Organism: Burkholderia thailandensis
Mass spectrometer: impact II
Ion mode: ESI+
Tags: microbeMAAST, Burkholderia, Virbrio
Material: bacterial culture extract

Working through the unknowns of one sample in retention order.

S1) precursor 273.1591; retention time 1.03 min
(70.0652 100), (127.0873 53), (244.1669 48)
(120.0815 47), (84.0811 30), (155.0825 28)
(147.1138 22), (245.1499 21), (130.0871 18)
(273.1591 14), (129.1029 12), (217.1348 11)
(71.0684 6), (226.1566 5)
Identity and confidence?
By mass alone: 130.0871 C6H12NO2+, 129.1029 C6H13N2O+, 127.0873 C6H11N2O+, 120.0815 C8H10N+, 84.0811 C5H10N+, 70.0652 C4H8N+. Often a marker: 120.0815 (phenylalanine immonium), 84.0811 (lysine or pipecolate immonium), 70.0652 (proline immonium); isomers are possible.

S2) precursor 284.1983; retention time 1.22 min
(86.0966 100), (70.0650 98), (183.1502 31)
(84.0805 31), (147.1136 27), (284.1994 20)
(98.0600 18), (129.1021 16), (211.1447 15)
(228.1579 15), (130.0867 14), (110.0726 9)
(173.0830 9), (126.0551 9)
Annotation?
C14H26N3O3+; most likely C14H25N3O3 as [M+H]+. No structure assigned. Estimated probability 0.81.
Annotated peaks: 284.1994 C14H26N3O3+ (precursor); 211.1447 C11H19N2O2+ (C3H7NO lost); 183.1502 C10H19N2O+; 147.1136 C6H15N2O2+; 130.0867 C6H12NO2+; 129.1021 C6H13N2O+; 126.0551 C6H8NO2+; 98.0600 C5H8NO+; 86.0966 C5H12N+; 84.0805 C5H10N+; 70.0650 C4H8N+

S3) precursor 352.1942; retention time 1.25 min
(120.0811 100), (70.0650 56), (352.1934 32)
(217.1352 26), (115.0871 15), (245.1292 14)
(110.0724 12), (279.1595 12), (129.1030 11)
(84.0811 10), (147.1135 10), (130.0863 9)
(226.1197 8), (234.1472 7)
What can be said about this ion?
By mass alone: 129.1030 C6H13N2O+, 120.0811 C8H10N+, 115.0871 C5H11N2O+, 84.0811 C5H10N+, 70.0650 C4H8N+. Often a marker: 120.0811 (phenylalanine immonium), 70.0650 (proline immonium); isomers are possible.

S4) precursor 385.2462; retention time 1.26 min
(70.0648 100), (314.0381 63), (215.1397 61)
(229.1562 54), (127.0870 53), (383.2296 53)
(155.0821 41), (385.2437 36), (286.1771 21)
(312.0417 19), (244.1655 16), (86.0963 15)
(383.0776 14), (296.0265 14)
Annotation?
Ion formula probably C18H33N4O5+. Estimated probability 0.68.
Annotated peaks: 385.2437 C18H33N4O5+ (precursor); 286.1771 C13H24N3O4+ (C5H9NO lost); 244.1655 C11H22N3O3+; 215.1397 C10H19N2O3+; 155.0821 C7H11N2O2+; 127.0870 C6H11N2O+; 86.0963 C5H12N+; 70.0648 C4H8N+

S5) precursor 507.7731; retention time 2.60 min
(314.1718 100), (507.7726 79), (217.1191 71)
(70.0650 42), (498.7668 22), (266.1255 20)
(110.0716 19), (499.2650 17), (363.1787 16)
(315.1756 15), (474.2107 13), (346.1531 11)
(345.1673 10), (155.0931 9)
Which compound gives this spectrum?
By mass alone: 70.0650 C4H8N+. Often a marker: 70.0650 (proline immonium); isomers are possible.

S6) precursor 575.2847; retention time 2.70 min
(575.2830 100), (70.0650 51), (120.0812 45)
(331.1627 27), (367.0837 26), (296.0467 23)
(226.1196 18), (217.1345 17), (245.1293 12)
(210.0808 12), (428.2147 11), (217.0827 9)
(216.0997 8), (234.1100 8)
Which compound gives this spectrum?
[M+H]+ of C27H38N6O8; probably NC(=O)CCC(NC(=O)C1CCCN1C(=O)C1CCCN1C(=O)C(N)Cc1ccccc1)C(=O)NC(CO)C(=O)O or a near isomer. Estimated probability 0.72.
Structure candidates for C27H38N6O8 [M+H]+, most likely first: NC(=O)CCC(NC(=O)C1CCCN1C(=O)C1CCCN1C(=O)C(N)Cc1ccccc1)C(=O)NC(CO)C(=O)O (0.72); other (0.28)
Annotated peaks: 575.2830 C27H39N6O8+ (precursor); 428.2147 C18H30N5O7+; 245.1293 C14H17N2O2+; 226.1196 C10H16N3O3+; 217.1345 C13H17N2O+; 120.0812 C8H10N+; 70.0650 C4H8N+

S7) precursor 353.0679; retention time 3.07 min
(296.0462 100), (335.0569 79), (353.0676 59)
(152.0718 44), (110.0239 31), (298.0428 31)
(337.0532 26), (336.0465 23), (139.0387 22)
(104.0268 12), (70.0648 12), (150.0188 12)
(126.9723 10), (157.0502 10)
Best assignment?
Ion formula probably C13H19Cl2N2O5+. Estimated probability 0.68.
Structure candidates for C13H18Cl2N2O5 [M+H]+, most likely first: CC1(C(Cl)Cl)OC(=O)C2=C(O)CC(O)CC2C1NC(=O)CN (in silico) (0.22); other (0.78)
Annotated peaks: 353.0676 C13H19Cl2N2O5+ (precursor); 335.0569 C13H17Cl2N2O4+ (H2O lost); 296.0462 C11H16Cl2NO4+ (C2H3NO lost); 157.0502 C7H9O4+; 150.0188 C7H4NO3+; 139.0387 C7H7O3+; 110.0239 C5H4NO2+; 104.0268 C4H7ClN+; 70.0648 C4H8N+

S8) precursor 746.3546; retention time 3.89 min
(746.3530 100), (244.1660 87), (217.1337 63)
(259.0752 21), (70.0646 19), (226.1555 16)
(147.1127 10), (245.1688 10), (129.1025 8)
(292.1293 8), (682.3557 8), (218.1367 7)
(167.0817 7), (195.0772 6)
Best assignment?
C35H52N7O9S+; most likely C35H51N7O9S as [M+H]+. No structure assigned. Estimated probability 0.88.
Structure candidates for C35H51N7O9S [M+H]+, most likely first: CS(=O)CCC(NC(=O)C1CCC(=O)N1)C(=O)N1CCCC1C(=O)NC(Cc1ccccc1)C(=O)N1CCCC1C(=O)NC(CCCCN)C(=O)O (in silico) (0.20); other (0.80)
Annotated peaks: 746.3530 C35H52N7O9S+ (precursor); 244.1660 C11H22N3O3+; 226.1555 C11H20N3O2+; 217.1337 C13H17N2O+; 195.0772 C9H11N2O3+; 167.0817 C8H11N2O2+; 147.1127 C6H15N2O2+; 129.1025 C6H13N2O+; 70.0646 C4H8N+

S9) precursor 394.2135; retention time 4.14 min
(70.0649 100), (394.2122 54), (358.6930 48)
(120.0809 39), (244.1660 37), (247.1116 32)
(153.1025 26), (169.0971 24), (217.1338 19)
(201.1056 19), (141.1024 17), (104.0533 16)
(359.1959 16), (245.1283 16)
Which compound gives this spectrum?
By mass alone: 153.1025 C8H13N2O+, 141.1024 C7H13N2O+, 120.0809 C8H10N+, 70.0649 C4H8N+. Often a marker: 120.0809 (phenylalanine immonium), 70.0649 (proline immonium); isomers are possible.

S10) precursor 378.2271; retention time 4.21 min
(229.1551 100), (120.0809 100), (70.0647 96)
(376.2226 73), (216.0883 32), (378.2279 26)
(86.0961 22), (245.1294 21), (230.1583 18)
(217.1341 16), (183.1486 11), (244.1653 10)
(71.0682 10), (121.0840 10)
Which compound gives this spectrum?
By mass alone: 120.0809 C8H10N+, 86.0961 C5H12N+, 70.0647 C4H8N+. Often a marker: 120.0809 (phenylalanine immonium), 86.0961 (leucine or isoleucine immonium), 70.0647 (proline immonium); isomers are possible.

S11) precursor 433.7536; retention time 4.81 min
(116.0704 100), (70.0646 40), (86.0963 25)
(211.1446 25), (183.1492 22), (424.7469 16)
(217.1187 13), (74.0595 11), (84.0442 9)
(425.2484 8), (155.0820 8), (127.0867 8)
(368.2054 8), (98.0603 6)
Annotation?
By mass alone: 116.0704 C5H10NO2+, 98.0603 C5H8NO+, 86.0963 C5H12N+, 84.0442 C4H6NO+, 74.0595 C3H8NO+, 70.0646 C4H8N+. Often a marker: 86.0963 (leucine or isoleucine immonium), 70.0646 (proline immonium); isomers are possible.

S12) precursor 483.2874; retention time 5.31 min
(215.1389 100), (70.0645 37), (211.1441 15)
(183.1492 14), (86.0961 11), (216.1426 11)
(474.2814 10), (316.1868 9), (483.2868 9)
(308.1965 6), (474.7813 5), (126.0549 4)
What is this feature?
By mass alone: 86.0961 C5H12N+, 70.0645 C4H8N+. Often a marker: 70.0645 (proline immonium); isomers are possible.

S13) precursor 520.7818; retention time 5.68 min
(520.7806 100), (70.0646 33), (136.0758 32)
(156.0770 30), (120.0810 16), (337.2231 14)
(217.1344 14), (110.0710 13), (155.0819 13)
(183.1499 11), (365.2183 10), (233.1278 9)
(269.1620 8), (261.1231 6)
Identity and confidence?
By mass alone: 120.0810 C8H10N+, 110.0710 C5H8N3+, 70.0646 C4H8N+. Often a marker: 120.0810 (phenylalanine immonium), 110.0710 (histidine immonium), 70.0646 (proline immonium); isomers are possible.

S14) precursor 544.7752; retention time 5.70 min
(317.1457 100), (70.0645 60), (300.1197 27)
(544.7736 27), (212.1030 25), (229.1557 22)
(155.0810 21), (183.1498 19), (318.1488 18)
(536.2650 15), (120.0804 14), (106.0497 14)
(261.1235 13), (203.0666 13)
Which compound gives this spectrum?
By mass alone: 120.0804 C8H10N+, 106.0497 C3H8NO3+, 70.0645 C4H8N+. Often a marker: 70.0645 (proline immonium); isomers are possible.

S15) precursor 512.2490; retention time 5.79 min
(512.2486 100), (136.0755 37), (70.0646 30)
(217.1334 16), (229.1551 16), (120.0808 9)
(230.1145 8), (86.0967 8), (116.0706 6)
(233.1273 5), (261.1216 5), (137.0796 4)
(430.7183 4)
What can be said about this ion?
By mass alone: 120.0808 C8H10N+, 116.0706 C5H10NO2+, 86.0967 C5H12N+, 70.0646 C4H8N+. Often a marker: 120.0808 (phenylalanine immonium), 86.0967 (leucine or isoleucine immonium), 70.0646 (proline immonium); isomers are possible.

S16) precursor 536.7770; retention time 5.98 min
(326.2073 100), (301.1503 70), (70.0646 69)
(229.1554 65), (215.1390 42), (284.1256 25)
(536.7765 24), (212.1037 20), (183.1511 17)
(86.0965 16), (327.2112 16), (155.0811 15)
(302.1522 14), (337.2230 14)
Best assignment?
By mass alone: 86.0965 C5H12N+, 70.0646 C4H8N+. Often a marker: 86.0965 (leucine or isoleucine immonium), 70.0646 (proline immonium); isomers are possible.

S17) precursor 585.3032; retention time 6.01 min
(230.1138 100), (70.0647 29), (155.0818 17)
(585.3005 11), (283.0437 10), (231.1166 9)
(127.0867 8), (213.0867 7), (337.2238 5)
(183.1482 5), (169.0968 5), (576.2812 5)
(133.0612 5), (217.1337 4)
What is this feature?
By mass alone: 127.0867 C6H11N2O+, 70.0647 C4H8N+. Often a marker: 70.0647 (proline immonium); isomers are possible. Formula candidates: C28H45N2O11+ (87% of fragment height).

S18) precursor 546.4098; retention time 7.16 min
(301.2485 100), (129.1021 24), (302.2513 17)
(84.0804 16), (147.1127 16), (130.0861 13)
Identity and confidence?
By mass alone: 147.1127 C6H15N2O2+, 84.0804 C5H10N+. Often a marker: 84.0804 (lysine or pipecolate immonium); isomers are possible.

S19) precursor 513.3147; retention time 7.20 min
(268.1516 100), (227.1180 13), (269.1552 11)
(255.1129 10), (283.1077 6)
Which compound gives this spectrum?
C24H46N2NaO8+; most likely C12H23NO4 as [2M+Na]+. No structure assigned. Another ion of the same compound would help confirm this. Estimated probability 0.80.
Annotated peaks: 268.1516 C12H23NNaO4+; 255.1129 C15H15N2O2+; 227.1180 C14H15N2O+

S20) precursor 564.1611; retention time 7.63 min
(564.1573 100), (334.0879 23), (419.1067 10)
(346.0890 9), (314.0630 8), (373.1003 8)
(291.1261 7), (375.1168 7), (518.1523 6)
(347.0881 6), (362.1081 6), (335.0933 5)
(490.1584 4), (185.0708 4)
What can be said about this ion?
Mass differences fit CH2O2 to 518.1523, C2H2O3 to 490.1584. Formula candidates: C21H31N3O13P+ (100% of fragment height).

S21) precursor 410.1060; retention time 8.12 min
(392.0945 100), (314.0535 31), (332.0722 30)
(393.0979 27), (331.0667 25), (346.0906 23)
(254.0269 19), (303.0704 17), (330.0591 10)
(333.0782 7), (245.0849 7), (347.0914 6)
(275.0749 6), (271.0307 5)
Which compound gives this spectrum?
Mass differences fit H2O to 392.0945. Formula candidates: C20H19F3NO3S+ (89% of fragment height).

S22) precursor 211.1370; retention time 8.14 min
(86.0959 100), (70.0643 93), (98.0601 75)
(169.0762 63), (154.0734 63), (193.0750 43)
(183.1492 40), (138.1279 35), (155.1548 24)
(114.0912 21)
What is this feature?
No confident match or formula.

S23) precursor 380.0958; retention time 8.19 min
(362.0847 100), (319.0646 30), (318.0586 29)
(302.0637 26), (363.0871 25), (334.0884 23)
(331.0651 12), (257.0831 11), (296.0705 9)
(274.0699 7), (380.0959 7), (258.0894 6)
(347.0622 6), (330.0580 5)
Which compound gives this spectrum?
C21H18NO4S+; most likely C21H17NO4S as [M+H]+. No structure assigned. Estimated probability 0.86.
Annotated peaks: 380.0959 C21H18NO4S+ (precursor); 362.0847 C21H16NO3S+ (H2O lost); 334.0884 C20H16NO2S+ (CH2O2 lost); 331.0651 C20H13NO2S+•; 330.0580 C20H12NO2S+ (CH6O2 lost); 319.0646 C19H13NO2S+•; 318.0586 C19H12NO2S+ (C2H6O2 lost); 302.0637 C19H12NOS+ (C2H6O3 lost); 274.0699 C18H12NS+; 257.0831 C18H11NO+•

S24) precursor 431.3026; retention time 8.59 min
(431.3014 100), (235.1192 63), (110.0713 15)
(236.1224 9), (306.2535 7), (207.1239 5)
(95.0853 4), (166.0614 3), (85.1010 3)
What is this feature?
By mass alone: 95.0853 C7H11+. Formula candidates: C24H39N4O3+ (86% of fragment height).

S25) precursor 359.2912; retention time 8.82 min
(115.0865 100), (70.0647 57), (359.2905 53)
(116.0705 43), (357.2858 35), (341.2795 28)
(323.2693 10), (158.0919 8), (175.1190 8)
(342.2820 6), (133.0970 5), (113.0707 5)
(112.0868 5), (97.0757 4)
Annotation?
[M+H]+ of C19H38N2O4; probably 3-hydroxytetradecanoyl ornithine, CCCCCCCCCCCC(O)CC(=O)NC(CCCN)C(=O)O or a near isomer. Estimated probability 0.87.
Structure candidates for C19H38N2O4 [M+H]+, most likely first: 3-hydroxytetradecanoyl ornithine, CCCCCCCCCCCC(O)CC(=O)NC(CCCN)C(=O)O (0.87); other (0.13)
Annotated peaks: 341.2795 C19H37N2O3+ (H2O lost); 323.2693 C19H35N2O2+ (2 H2O lost); 133.0970 C5H13N2O2+; 116.0705 C5H10NO2+; 115.0865 C5H11N2O+; 113.0707 C5H9N2O+; 97.0757 C5H9N2+; 70.0647 C4H8N+

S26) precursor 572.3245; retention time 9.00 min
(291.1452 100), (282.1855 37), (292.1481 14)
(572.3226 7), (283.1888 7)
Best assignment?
Formula candidates: C29H50NO8S+ (100% of fragment height).

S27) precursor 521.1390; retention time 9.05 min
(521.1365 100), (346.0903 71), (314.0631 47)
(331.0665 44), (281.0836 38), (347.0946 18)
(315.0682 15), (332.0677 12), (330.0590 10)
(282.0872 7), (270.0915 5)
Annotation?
Formula candidates: C27H25N2O7S+ (100% of fragment height).

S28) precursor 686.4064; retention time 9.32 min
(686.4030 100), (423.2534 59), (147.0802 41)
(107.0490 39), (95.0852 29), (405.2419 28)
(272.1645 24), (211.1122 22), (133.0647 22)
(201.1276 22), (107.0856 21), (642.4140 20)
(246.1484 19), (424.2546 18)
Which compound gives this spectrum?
Mass differences fit CO2 to 642.4140. Formula candidates: C35H61NO10P+ (100% of fragment height); C42H56NO7+ (96% of fragment height). The first would be C35H60NO10P as [M+H]+. Under C35H61NO10P+: peaks explained: 642.4140 C34H61NO8P+, 405.2419 C20H38O6P+, 272.1645 C17H22NO2+, 246.1484 C15H20NO2+, 211.1122 C15H15O+, 201.1276 C14H17O+, 147.0802 C10H11O+, 133.0647 C9H9O+, 107.0856 C8H11+, 107.0490 C7H7O+, 95.0852 C7H11+.

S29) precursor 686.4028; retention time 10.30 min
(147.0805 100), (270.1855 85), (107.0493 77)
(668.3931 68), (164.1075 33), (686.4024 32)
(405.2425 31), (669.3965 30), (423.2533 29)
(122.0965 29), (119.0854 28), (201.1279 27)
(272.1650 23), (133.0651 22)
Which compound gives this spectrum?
By mass alone: 164.1075 C10H14NO+, 122.0965 C8H12N+, 119.0854 C9H11+, 107.0493 C7H7O+. Formula candidates: C37H56N3O9+ (100% of fragment height).
